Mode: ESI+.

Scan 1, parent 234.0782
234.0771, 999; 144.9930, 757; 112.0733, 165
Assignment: C7H17NNaO4S+; most likely C7H17NO4S as [M+Na]+. No structure assigned. Class: Organic sulfonic acids and derivatives. Estimated probability 0.99. RT 1266 s.
Candidates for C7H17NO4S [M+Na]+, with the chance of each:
  C[N+](C)(CCO)CCCS(=O)(=O)[O-]: 0.54
  none of these: 0.46
Assigned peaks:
  112.0733: C4H11NNaO+
  144.9930: C3H6NaO3S+ (loss of C4H11NO)
  234.0771: C7H17NNaO4S+ precursor

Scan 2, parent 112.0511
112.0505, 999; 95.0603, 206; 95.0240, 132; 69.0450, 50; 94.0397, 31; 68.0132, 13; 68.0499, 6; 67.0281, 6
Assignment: Ion formula C4H6N3O+; adduct and structure open. Class: Diazines. Estimated probability 1.00. RT 674 s.
Assigned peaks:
  68.0132: C3H2NO+ (loss of CH4N2)
  69.0450: C3H5N2+ (loss of HNCO)
  94.0397: C4H4N3+ (loss of H2O)
  95.0240: C4H3N2O+ (loss of NH3)
  112.0505: C4H6N3O+ precursor

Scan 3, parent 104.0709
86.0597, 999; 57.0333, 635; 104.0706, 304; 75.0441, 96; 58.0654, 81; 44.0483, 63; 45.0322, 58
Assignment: [M+H]+ of C4H9NO2; a weak lead is 3-aminoisobutanoic acid, CC(CN)C(=O)O or something close to it. Estimated probability 0.69. RT 1272 s.
Candidates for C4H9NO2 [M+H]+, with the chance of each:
  3-aminoisobutanoic acid, CC(CN)C(=O)O: 0.39
  none of these: 0.61
Assigned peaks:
  57.0333: C3H5O+ (loss of CH5NO)
  58.0654: C3H8N+ (loss of CH2O2)
  75.0441: C3H7O2+ (loss of CH3N)
  86.0597: C4H8NO+ (loss of H2O)
  104.0706: C4H10NO2+ precursor

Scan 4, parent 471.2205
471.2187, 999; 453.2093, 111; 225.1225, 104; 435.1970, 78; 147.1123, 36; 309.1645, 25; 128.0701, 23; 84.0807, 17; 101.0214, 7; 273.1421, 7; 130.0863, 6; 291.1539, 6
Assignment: Ion formula C18H35N2O12+; adduct and structure open. Estimated probability 0.99. RT 1316 s.
Assigned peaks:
  84.0807: C5H10N+
  128.0701: C6H10NO2+
  130.0863: C6H12NO2+
  147.1123: C6H15N2O2+
  225.1225: C11H17N2O3+
  291.1539: C12H23N2O6+
  309.1645: C12H25N2O7+
  435.1970: C18H31N2O10+ (loss of 2 H2O)
  471.2187: C18H35N2O12+ precursor

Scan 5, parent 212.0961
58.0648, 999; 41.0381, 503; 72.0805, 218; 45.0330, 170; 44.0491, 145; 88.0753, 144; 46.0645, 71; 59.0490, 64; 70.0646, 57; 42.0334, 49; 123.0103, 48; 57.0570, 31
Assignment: Likely C[N+](C)(CCO)CCCS(=O)(=O)[O-] (C7H18NO4S, [M]+). Class: Organic sulfonic acids and derivatives. Estimated probability 0.81. RT 1195 s.
Candidates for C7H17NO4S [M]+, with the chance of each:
  C[N+](C)(CCO)CCCS(=O)(=O)[O-]: 0.81
  none of these: 0.19
Assigned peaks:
  41.0381: C3H5+
  42.0334: C2H4N+
  44.0491: C2H6N+
  45.0330: C2H5O+
  46.0645: C2H8N+
  58.0648: C3H8N+ dimethyliminium
  59.0490: C3H7O+
  70.0646: C4H8N+
  72.0805: C4H10N+
  88.0753: C4H10NO+
  123.0103: C3H7O3S+ (loss of C4H11NO)

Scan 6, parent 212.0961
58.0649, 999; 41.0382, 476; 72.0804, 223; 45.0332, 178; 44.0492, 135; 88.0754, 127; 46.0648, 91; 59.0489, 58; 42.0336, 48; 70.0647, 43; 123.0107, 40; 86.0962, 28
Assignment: Likely C[N+](C)(CCO)CCCS(=O)(=O)[O-] (C7H18NO4S, [M]+). Class: Organic sulfonic acids and derivatives. Estimated probability 0.81. RT 728 s.
Candidates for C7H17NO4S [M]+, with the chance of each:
  C[N+](C)(CCO)CCCS(=O)(=O)[O-]: 0.81
  none of these: 0.19
Assigned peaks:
  41.0382: C3H5+
  42.0336: C2H4N+
  44.0492: C2H6N+
  45.0332: C2H5O+
  46.0648: C2H8N+
  58.0649: C3H8N+ dimethyliminium
  59.0489: C3H7O+
  70.0647: C4H8N+
  72.0804: C4H10N+
  88.0754: C4H10NO+
  123.0107: C3H7O3S+ (loss of C4H11NO)

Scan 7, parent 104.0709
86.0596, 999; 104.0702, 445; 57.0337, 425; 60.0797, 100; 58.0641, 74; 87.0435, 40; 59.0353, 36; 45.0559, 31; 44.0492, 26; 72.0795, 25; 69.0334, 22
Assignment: [M+H]+ of C4H9NO2; a weak lead is 3-aminoisobutanoic acid, CC(CN)C(=O)O or something close to it. Estimated probability 0.69. RT 970 s.
Candidates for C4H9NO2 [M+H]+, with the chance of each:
  3-aminoisobutanoic acid, CC(CN)C(=O)O: 0.39
  none of these: 0.61
Assigned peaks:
  57.0337: C3H5O+ (loss of CH5NO)
  58.0641: C3H8N+ (loss of CH2O2)
  60.0797: C3H10N+ (loss of CO2)
  86.0596: C4H8NO+ (loss of H2O)
  87.0435: C4H7O2+ (loss of NH3)
  104.0702: C4H10NO2+ precursor

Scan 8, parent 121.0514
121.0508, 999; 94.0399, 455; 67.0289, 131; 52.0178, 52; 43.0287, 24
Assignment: Likely Purine, c1ncc2nc[nH]c2n1 (C5H4N4, [M+H]+). Estimated probability 0.86. RT 1328 s.
Candidates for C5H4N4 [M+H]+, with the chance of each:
  Purine, c1ncc2nc[nH]c2n1: 0.86
  none of these: 0.14
Assigned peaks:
  52.0178: C3H2N+ (loss of C2H3N3)
  67.0289: C3H3N2+ (loss of C2H2N2)
  94.0399: C4H4N3+ (loss of HCN)
  121.0508: C5H5N4+ precursor

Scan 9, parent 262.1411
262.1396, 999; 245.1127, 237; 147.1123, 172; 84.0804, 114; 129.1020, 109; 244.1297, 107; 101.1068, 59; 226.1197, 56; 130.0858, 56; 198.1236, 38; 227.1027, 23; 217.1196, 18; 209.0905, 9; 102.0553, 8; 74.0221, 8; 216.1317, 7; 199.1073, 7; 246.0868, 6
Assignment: Tentative composition C10H20N3O5+. The call may need more than this one scan. Estimated probability 0.73. RT 1217 s.
Assigned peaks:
  84.0804: C5H10N+
  101.1068: C5H13N2+
  129.1020: C6H13N2O+
  130.0858: C6H12NO2+
  147.1123: C6H15N2O2+
  198.1236: C9H16N3O2+ (loss of CH2O2 + H2O)
  227.1027: C10H15N2O4+ (loss of H2O + NH3)
  245.1127: C10H17N2O5+ (loss of NH3)
  262.1396: C10H20N3O5+ precursor

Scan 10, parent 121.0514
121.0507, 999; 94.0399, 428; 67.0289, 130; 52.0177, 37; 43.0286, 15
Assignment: Likely Purine, c1ncc2nc[nH]c2n1 (C5H4N4, [M+H]+). Estimated probability 0.86. RT 954 s.
Candidates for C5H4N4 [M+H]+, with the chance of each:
  Purine, c1ncc2nc[nH]c2n1: 0.86
  none of these: 0.14
Assigned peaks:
  52.0177: C3H2N+ (loss of C2H3N3)
  67.0289: C3H3N2+ (loss of C2H2N2)
  94.0399: C4H4N3+ (loss of HCN)
  121.0507: C5H5N4+ precursor

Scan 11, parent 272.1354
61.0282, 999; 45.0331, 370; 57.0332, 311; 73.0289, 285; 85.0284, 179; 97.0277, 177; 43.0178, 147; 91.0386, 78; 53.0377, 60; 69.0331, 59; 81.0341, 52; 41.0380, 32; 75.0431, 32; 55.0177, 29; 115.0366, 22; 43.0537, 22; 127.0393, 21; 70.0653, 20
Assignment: [M+NH4]+ of C9H18O8; a weak lead is 2-(alpha-galactosyl)glycerol, OCC(CO)OC1OC(CO)C(O)C(O)C1O or something close to it. Class: Glycerolipids. This scan alone may not settle the call. Estimated probability 0.56. RT 941 s.
Candidates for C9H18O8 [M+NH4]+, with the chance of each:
  2-(alpha-galactosyl)glycerol, OCC(CO)OC1OC(CO)C(O)C(O)C1O: 0.56
  OCC(O)COC1OC(CO)C(O)C(O)C1O: 0.17
  none of these: 0.27
Assigned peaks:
  43.0178: C2H3O+
  45.0331: C2H5O+
  53.0377: C4H5+
  57.0332: C3H5O+
  61.0282: C2H5O2+
  69.0331: C4H5O+
  73.0289: C3H5O2+
  81.0341: C5H5O+
  85.0284: C4H5O2+
  91.0386: C3H7O3+
  97.0277: C5H5O2+

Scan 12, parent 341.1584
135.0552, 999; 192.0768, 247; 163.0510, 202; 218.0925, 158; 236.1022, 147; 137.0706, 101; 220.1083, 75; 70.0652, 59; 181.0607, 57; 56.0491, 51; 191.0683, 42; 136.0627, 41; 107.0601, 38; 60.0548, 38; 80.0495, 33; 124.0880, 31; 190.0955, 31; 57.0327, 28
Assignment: Fragments with one fitting formula: 137.0706 C7H9N2O+, 70.0652 C4H8N+, 56.0491 C3H6N+. Tentative formulas, best first: C13H21N6O5+ (score 0.11, explains 81%). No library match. RT 964 s.

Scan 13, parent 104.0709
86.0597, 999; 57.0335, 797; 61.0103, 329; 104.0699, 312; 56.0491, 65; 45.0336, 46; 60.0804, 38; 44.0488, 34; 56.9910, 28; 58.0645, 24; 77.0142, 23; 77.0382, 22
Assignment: [M+H]+ of C4H9NO2; best candidate, uncertain: 3-aminoisobutanoic acid, CC(CN)C(=O)O. Estimated probability 0.59. RT 775 s.
Candidates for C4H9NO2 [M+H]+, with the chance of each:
  3-aminoisobutanoic acid, CC(CN)C(=O)O: 0.59
  none of these: 0.41
Assigned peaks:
  45.0336: C2H5O+ (loss of C2H5NO)
  56.0491: C3H6N+ (loss of CH4O2)
  57.0335: C3H5O+ (loss of CH5NO)
  86.0597: C4H8NO+ (loss of H2O)
  104.0699: C4H10NO2+ precursor

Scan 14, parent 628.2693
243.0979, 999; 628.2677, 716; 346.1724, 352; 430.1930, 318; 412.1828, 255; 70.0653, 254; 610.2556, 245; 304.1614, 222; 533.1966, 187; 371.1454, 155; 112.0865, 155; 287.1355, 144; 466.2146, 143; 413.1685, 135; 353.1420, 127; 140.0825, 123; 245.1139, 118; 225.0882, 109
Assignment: Losses from the precursor: H2O to 610.2556. Tentative formulas, best first: C32H39FN3O9+ (score 0.65, explains 100%); C30H43N3NaO8S+ (score 0.35, explains 100%). The first would be C32H38FN3O9 as [M+H]+. If C32H39FN3O9+: fragments: 610.2556 C32H37FN3O8+, 533.1966 C31H30FO7+, 413.1685 C22H25N2O6+, 371.1454 C13H24FN2O9+, 245.1139 C7H18FN2O6+, 225.0882 C7H14FN2O5+, 140.0825 C3H11FN3O2+, 112.0865 C5H10N3+, 70.0653 C4H8N+. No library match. RT 1179 s.

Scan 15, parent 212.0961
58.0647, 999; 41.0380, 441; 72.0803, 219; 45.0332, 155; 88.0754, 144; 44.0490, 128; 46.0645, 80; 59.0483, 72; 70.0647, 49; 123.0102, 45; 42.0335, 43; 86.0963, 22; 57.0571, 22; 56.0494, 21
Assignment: Likely C[N+](C)(CCO)CCCS(=O)(=O)[O-] (C7H18NO4S, [M]+). Class: Organic sulfonic acids and derivatives. Estimated probability 0.81. RT 1131 s.
Candidates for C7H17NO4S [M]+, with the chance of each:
  C[N+](C)(CCO)CCCS(=O)(=O)[O-]: 0.81
  none of these: 0.19
Assigned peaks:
  41.0380: C3H5+
  42.0335: C2H4N+
  44.0490: C2H6N+
  45.0332: C2H5O+
  46.0645: C2H8N+
  58.0647: C3H8N+ dimethyliminium
  59.0483: C3H7O+
  70.0647: C4H8N+
  72.0803: C4H10N+
  88.0754: C4H10NO+
  123.0102: C3H7O3S+ (loss of C4H11NO)

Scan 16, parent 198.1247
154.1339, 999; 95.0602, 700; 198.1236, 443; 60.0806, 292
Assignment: Likely Hercynine, C[N+](C)(C)C(Cc1cnc[nH]1)C(=O)[O-] (C9H15N3O2, [M+H]+). Class: Carboxylic acids and derivatives. Estimated probability 0.70. RT 807 s.
Candidates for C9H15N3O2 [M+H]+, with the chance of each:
  Hercynine, C[N+](C)(C)C(Cc1cnc[nH]1)C(=O)[O-]: 0.70
  none of these: 0.30
Assigned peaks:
  60.0806: C3H10N+ protonated trimethylamine
  95.0602: C5H7N2+
  154.1339: C8H16N3+ (loss of CO2)
  198.1236: C9H16N3O2+ precursor

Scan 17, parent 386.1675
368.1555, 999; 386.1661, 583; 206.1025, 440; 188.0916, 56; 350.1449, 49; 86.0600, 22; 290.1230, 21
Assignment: C14H28NO11+; most likely C14H27NO11 as [M+H]+. No structure assigned. RT 1069 s.

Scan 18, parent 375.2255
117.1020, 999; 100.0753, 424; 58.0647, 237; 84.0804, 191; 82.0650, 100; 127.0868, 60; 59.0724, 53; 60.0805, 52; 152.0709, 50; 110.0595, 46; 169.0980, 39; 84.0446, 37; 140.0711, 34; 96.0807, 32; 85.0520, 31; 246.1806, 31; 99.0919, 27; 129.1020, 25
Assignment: Tentative composition C16H31N4O6+. Estimated probability 0.53. RT 1248 s.
Assigned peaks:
  58.0647: C3H8N+
  60.0805: C3H10N+
  82.0650: C5H8N+
  84.0804: C5H10N+
  100.0753: C5H10NO+
  110.0595: C6H8NO+
  117.1020: C5H13N2O+
  127.0868: C6H11N2O+
  152.0709: C8H10NO2+

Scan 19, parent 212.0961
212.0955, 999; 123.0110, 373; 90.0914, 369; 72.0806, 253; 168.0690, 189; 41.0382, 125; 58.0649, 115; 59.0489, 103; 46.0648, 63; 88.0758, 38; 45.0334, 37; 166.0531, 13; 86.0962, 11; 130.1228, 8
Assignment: Ion formula C7H18NO4S+; adduct and structure open. Class: Organic sulfonic acids and derivatives. Estimated probability 1.00. RT 912 s.
Candidates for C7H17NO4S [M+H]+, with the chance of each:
  C[N+](C)(CCO)CCCS(=O)(=O)[O-]: 0.30
  none of these: 0.70
Assigned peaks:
  41.0382: C3H5+
  45.0334: C2H5O+
  46.0648: C2H8N+
  58.0649: C3H8N+
  59.0489: C3H7O+
  72.0806: C4H10N+
  88.0758: C4H10NO+
  90.0914: C4H12NO+
  123.0110: C3H7O3S+ (loss of C4H11NO)
  168.0690: C5H14NO3S+ (loss of C2H4O)
  212.0955: C7H18NO4S+ precursor

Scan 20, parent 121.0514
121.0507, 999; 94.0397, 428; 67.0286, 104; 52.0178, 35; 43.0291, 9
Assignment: Likely Purine, c1ncc2nc[nH]c2n1 (C5H4N4, [M+H]+). Estimated probability 0.86. RT 1238 s.
Candidates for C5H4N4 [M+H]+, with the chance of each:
  Purine, c1ncc2nc[nH]c2n1: 0.86
  none of these: 0.14
Assigned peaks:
  52.0178: C3H2N+ (loss of C2H3N3)
  67.0286: C3H3N2+ (loss of C2H2N2)
  94.0397: C4H4N3+ (loss of HCN)
  121.0507: C5H5N4+ precursor

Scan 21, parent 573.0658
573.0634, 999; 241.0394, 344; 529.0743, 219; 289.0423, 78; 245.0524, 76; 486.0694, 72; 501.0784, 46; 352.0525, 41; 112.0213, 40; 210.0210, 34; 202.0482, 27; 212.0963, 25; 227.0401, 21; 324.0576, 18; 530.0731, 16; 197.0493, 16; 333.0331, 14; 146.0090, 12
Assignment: Tentative composition C18H21N8O8S3+. Estimated probability 0.55. RT 779 s.
Assigned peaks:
  112.0213: C5H6NS+
  197.0493: C7H9N4OS+
  202.0482: C3H12N3O5S+
  212.0963: C8H14N5S+
  333.0331: C11H9N8OS2+
  501.0784: C16H21N8O5S3+ (loss of C2O3)
  529.0743: C17H21N8O6S3+ (loss of CO2)
  573.0634: C18H21N8O8S3+ precursor

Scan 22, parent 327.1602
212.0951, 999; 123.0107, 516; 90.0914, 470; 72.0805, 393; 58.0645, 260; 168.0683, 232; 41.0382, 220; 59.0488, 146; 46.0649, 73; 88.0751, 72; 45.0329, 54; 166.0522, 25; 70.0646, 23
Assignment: Tentative formulas, best first: C12H27N2O6S+ (score 0.58, explains 98%). The first would be C12H26N2O6S as [M+H]+. If C12H27N2O6S+: fragments: 212.0951 C7H18NO4S+, 168.0683 C5H14NO3S+, 123.0107 C3H7O3S+, 90.0914 C4H12NO+, 88.0751 C4H10NO+, 72.0805 C4H10N+, 59.0488 C3H7O+, 58.0645 C3H8N+, 46.0649 C2H8N+, 45.0329 C2H5O+, 41.0382 C3H5+. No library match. RT 859 s.

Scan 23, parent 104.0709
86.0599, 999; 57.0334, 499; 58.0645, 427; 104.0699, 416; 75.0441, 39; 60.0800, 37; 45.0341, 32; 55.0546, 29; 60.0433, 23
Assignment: [M+H]+ of C4H9NO2; a weak lead is 3-aminoisobutanoic acid, CC(CN)C(=O)O or something close to it. Estimated probability 0.69. RT 812 s.
Candidates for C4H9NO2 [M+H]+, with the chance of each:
  3-aminoisobutanoic acid, CC(CN)C(=O)O: 0.40
  none of these: 0.60
Assigned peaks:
  57.0334: C3H5O+ (loss of CH5NO)
  58.0645: C3H8N+ (loss of CH2O2)
  86.0599: C4H8NO+ (loss of H2O)
  104.0699: C4H10NO2+ precursor

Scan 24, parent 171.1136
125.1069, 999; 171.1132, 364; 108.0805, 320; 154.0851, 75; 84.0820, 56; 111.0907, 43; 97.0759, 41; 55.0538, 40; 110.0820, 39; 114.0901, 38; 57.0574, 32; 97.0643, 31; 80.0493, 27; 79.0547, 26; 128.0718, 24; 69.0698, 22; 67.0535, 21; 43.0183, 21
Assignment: C8H15N2O2+; most likely C8H14N2O2 as [M+H]+. No structure assigned. Class: Carboxylic acids and derivatives. Estimated probability 0.88. RT 1259 s.
Assigned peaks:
  97.0759: C5H9N2+ (loss of C3H6O2)
  108.0805: C7H10N+ (loss of CH5NO2)
  111.0907: C6H11N2+ (loss of C2H4O2)
  125.1069: C7H13N2+ (loss of CH2O2)
  154.0851: C8H12NO2+ (loss of NH3)
  171.1132: C8H15N2O2+ precursor

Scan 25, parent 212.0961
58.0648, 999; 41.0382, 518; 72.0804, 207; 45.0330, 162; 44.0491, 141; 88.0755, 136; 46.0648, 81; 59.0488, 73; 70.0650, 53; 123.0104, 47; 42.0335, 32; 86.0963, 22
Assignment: Likely C[N+](C)(CCO)CCCS(=O)(=O)[O-] (C7H18NO4S, [M]+). Class: Organic sulfonic acids and derivatives. Estimated probability 0.81. RT 1252 s.
Candidates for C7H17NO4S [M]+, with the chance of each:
  C[N+](C)(CCO)CCCS(=O)(=O)[O-]: 0.81
  none of these: 0.19
Assigned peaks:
  41.0382: C3H5+
  44.0491: C2H6N+
  45.0330: C2H5O+
  46.0648: C2H8N+
  58.0648: C3H8N+ dimethyliminium
  59.0488: C3H7O+
  70.0650: C4H8N+
  72.0804: C4H10N+
  88.0755: C4H10NO+
  123.0104: C3H7O3S+ (loss of C4H11NO)

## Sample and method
Organism: Mus musculus
MS platform: Agilent 6545 series quadrupole
Time: day 8
Material: feces
Mouse group: C
Strain: C57BL/6
Project: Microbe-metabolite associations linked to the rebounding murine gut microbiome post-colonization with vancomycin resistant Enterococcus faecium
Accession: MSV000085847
